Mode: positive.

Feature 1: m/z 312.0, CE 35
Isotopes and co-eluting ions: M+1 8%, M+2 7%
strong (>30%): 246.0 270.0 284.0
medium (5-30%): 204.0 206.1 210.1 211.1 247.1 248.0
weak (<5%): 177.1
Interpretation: Likely inorganic or metal-containing ion. This scan alone may not settle the call. Confidence 0.78. Observed at 91 s.

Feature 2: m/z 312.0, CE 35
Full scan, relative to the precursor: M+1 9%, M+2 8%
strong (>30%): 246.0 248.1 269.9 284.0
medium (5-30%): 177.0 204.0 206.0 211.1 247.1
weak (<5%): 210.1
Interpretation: Likely inorganic or metal-containing ion. This scan alone may not settle the call. Confidence 0.78. Observed at 89 s.

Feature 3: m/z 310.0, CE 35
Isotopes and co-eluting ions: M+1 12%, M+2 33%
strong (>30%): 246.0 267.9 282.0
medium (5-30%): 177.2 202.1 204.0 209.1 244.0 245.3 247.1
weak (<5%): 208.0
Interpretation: Likely inorganic or metal-containing ion. Confidence 0.80. Observed at 89 s.

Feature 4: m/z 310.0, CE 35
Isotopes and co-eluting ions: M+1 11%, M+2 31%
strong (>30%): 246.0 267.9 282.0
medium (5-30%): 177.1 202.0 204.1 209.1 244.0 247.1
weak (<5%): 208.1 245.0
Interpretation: Likely inorganic or metal-containing ion. This scan alone may not settle the call. Confidence 0.78. Observed at 87 s.

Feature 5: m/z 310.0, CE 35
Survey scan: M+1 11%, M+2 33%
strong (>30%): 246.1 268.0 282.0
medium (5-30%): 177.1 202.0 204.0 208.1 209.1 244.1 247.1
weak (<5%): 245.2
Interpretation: Likely inorganic or metal-containing ion. This scan alone may not settle the call. Confidence 0.78. Observed at 84 s.

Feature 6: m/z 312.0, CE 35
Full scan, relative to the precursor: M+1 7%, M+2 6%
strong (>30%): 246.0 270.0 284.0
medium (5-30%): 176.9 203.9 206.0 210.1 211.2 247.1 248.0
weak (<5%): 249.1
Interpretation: Likely inorganic or metal-containing ion. This scan alone may not settle the call. Confidence 0.78. Observed at 85 s.

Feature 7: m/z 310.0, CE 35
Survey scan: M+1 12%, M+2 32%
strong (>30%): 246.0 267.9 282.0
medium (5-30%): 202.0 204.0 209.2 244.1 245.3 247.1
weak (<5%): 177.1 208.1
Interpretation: Likely inorganic or metal-containing ion. This scan alone may not settle the call. Confidence 0.78. Observed at 92 s.

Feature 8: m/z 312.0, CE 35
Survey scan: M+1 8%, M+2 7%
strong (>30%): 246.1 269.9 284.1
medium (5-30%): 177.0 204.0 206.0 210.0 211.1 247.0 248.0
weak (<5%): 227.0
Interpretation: Likely inorganic or metal-containing ion. This scan alone may not settle the call. Confidence 0.78. Observed at 83 s.

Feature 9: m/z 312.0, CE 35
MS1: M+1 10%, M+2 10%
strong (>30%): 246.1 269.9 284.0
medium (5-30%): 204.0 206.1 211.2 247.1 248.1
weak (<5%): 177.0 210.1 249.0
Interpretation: Likely inorganic or metal-containing ion. This scan alone may not settle the call. Confidence 0.78. Observed at 86 s.

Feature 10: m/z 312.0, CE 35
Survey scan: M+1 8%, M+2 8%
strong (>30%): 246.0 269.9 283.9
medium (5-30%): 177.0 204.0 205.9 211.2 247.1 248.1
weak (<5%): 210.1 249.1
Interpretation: Likely inorganic or metal-containing ion. This scan alone may not settle the call. Confidence 0.78. Observed at 80 s.

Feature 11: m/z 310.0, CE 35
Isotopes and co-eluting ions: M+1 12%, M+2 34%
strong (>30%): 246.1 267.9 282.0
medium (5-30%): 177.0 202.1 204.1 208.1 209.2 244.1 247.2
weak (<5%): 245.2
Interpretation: Likely inorganic or metal-containing ion. This scan alone may not settle the call. Confidence 0.78. Observed at 83 s.

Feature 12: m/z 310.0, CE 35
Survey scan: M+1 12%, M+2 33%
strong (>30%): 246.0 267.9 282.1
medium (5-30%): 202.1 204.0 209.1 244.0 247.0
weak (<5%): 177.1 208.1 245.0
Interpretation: Likely inorganic or metal-containing ion. This scan alone may not settle the call. Confidence 0.78. Observed at 81 s.

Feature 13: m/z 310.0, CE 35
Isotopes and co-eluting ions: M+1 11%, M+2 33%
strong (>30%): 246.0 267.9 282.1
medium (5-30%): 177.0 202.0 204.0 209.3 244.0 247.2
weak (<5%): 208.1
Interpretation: Likely inorganic or metal-containing ion. This scan alone may not settle the call. Confidence 0.78. Observed at 91 s.

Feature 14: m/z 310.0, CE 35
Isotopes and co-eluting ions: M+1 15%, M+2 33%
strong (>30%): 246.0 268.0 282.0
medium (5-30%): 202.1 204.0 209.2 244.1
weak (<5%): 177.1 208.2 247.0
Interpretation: Likely inorganic or metal-containing ion. This scan alone may not settle the call. Confidence 0.78. Observed at 86 s.

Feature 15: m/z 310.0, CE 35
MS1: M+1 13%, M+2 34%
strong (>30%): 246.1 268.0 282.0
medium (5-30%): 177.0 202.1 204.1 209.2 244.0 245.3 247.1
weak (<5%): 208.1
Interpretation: Likely inorganic or metal-containing ion. This scan alone may not settle the call. Confidence 0.78. Observed at 80 s.

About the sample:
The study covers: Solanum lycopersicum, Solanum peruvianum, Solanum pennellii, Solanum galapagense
Instrument: LTQ-FT (Thermo Fisher Scientific)
Sample metadata: organism: Solanum pennellii; cultivar: LA0716; tissue: fruit
Project: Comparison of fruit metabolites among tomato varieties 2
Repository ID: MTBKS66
